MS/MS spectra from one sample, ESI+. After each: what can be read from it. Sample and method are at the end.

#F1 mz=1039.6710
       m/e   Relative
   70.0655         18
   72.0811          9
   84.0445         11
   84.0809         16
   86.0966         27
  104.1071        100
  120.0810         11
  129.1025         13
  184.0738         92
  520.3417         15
Tentative composition C52H101N2O14P2+. Confidence 0.75. It comes off at 304 s.
Annotated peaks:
  184.0738 = C5H15NO4P+
  129.1025 = C6H13N2O+
  120.0810 = C8H10N+
  104.1071 = C5H14NO+
  86.0966 = C5H12N+
  84.0809 = C5H10N+
  84.0445 = C4H6NO+
  72.0811 = C4H10N+
  70.0655 = C4H8N+

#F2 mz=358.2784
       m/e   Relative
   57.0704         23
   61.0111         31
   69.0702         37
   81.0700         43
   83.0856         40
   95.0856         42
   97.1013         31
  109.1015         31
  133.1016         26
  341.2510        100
Losses from the precursor: NH3 to 341.2510. Ranked ion formulas (unconfirmed): C20H40NO2S+, score 0.64. If right, neutral C20H39NO2S, [M+H]+. Assuming C20H40NO2S+: assigned ions: 341.2510 C20H37O2S+, 133.1016 C10H13+, 109.1015 C8H13+, 97.1013 C7H13+, 95.0856 C7H11+, 83.0856 C6H11+, 81.0700 C6H9+, 69.0702 C5H9+, 61.0111 C2H5S+, 57.0704 C4H9+. It comes off at 313 s.

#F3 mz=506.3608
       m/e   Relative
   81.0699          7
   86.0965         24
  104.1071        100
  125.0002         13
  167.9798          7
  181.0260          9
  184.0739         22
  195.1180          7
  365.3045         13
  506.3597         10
C26H53NO6P+; most likely C26H52NO6P as [M+H]+. No structure assigned. Confidence 0.89. It comes off at 332 s.
Annotated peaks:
  506.3597 = precursor
  365.3045 = C23H41O3+ loss of C3H12NO3P
  195.1180 = C15H15+
  184.0739 = C5H15NO4P+
  181.0260 = C5H10O5P+
  125.0002 = C2H6O4P+
  104.1071 = C5H14NO+
  86.0965 = C5H12N+
  81.0699 = C6H9+

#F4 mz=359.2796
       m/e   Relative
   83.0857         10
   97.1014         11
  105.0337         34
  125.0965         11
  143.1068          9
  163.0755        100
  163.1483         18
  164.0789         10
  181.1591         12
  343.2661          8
C20H39O5+; most likely C20H38O5 as [M+H]+. No structure assigned. Confidence 0.80. It comes off at 335 s.
Annotated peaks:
  181.1591 = C12H21O+ loss of C8H18O4
  163.1483 = C12H19+ loss of C8H20O5
  163.0755 = C10H11O2+ loss of C10H28O3
  143.1068 = C8H15O2+
  125.0965 = C8H13O+
  105.0337 = C7H5O+
  97.1014 = C7H13+
  83.0857 = C6H11+

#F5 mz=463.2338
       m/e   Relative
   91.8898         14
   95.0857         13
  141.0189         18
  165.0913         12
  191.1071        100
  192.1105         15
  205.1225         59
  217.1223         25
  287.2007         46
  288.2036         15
Tentative composition C25H35O8+. Confidence 0.85. It comes off at 337 s.
Annotated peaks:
  287.2007 = C19H27O2+ loss of C6H8O6
  217.1223 = C14H17O2+
  205.1225 = C13H17O2+
  191.1071 = C12H15O2+
  165.0913 = C10H13O2+
  141.0189 = C6H5O4+
  95.0857 = C7H11+

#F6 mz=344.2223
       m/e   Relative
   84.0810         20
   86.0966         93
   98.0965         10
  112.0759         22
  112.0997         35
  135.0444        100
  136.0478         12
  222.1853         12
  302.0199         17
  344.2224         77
Tentatively Piperolein B, O=C(CCCCCCC=Cc1ccc2c(c1)OCO2)N1CCCCC1 (C21H29NO3, [M+H]+). Confidence 0.55. It comes off at 338 s.
Annotated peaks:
  344.2224 = precursor
  222.1853 = C14H24NO+ loss of C7H6O2
  135.0444 = C8H7O2+
  112.0759 = C6H10NO+
  98.0965 = C6H12N+
  86.0966 = C5H12N+
  84.0810 = C5H10N+
Possible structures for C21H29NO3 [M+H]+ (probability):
  Piperolein B, O=C(CCCCCCC=Cc1ccc2c(c1)OCO2)N1CCCCC1 0.55
  none of these 0.45

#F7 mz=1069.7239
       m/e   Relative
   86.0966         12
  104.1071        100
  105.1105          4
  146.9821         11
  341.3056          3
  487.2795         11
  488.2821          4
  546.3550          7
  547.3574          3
Small ions: 104.1071 C5H14NO+, 86.0966 C5H12N+. Commonly read as 104.1071 (choline), though other structures fit. It comes off at 345 s.

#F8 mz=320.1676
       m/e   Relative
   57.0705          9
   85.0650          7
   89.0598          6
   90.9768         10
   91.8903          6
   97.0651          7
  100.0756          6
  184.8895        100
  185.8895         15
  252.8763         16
Small ions: 100.0756 C5H10NO+, 97.0651 C6H9O+, 89.0598 C4H9O2+, 85.0650 C5H9O+, 57.0705 C4H9+. It comes off at 345 s.

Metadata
Sample origin: Homo sapiens
MS platform: Q Exactive
Study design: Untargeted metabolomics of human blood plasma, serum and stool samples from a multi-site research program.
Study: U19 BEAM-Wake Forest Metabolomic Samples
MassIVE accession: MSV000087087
